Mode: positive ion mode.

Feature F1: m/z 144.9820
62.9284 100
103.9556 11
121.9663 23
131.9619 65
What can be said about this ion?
Likely inorganic or metal-containing ion. Estimated probability 0.80. RT = 1364 s

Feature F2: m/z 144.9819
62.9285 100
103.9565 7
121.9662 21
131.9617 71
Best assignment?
Likely inorganic or metal-containing ion. Estimated probability 0.80. RT = 1363 s

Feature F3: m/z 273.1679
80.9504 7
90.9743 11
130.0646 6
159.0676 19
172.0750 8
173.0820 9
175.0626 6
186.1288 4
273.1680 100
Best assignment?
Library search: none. No formula scored well. RT = 1365 s

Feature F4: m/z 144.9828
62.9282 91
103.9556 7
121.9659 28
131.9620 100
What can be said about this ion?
Likely inorganic or metal-containing ion. Estimated probability 0.80. RT = 1364 s

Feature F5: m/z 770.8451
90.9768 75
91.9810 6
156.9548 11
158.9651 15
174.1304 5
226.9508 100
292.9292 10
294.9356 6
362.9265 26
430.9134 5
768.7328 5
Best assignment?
Probably not a sample metabolite as such: salt cluster ion, C8H15O23P2Na10+. Estimated probability 0.74. RT = 1364 s

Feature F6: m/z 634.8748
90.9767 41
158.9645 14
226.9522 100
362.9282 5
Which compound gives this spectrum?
Likely inorganic or metal-containing ion. Estimated probability 0.80. RT = 1363 s

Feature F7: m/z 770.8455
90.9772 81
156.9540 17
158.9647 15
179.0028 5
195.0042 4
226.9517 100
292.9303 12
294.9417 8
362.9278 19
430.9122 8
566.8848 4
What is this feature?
Probably not a sample metabolite as such: salt cluster ion, C8H15O23P2Na10+. Estimated probability 0.74. RT = 1364 s

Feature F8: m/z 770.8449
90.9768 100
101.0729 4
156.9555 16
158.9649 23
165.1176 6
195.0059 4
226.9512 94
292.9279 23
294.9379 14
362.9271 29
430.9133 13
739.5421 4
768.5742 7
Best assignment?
Probably not a sample metabolite as such: salt cluster ion, C8H15O23P2Na10+. Estimated probability 0.74. RT = 1363 s

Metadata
Species: Pseudomonas aeruginosa
Mass spectrometer: timsTOF Pro
Preparation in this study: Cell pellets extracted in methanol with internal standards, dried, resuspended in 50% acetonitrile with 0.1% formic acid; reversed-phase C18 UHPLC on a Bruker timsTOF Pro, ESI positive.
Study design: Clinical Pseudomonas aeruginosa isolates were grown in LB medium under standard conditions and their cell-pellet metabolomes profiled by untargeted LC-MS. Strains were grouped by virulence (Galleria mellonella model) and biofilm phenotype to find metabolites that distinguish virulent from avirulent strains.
Extract: methanol
Strain: isolate ESP083
Material: bacterial cell pellet
Method: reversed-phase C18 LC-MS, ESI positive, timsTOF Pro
Medium: LB medium
Time: grown to OD600 about 2
Dataset: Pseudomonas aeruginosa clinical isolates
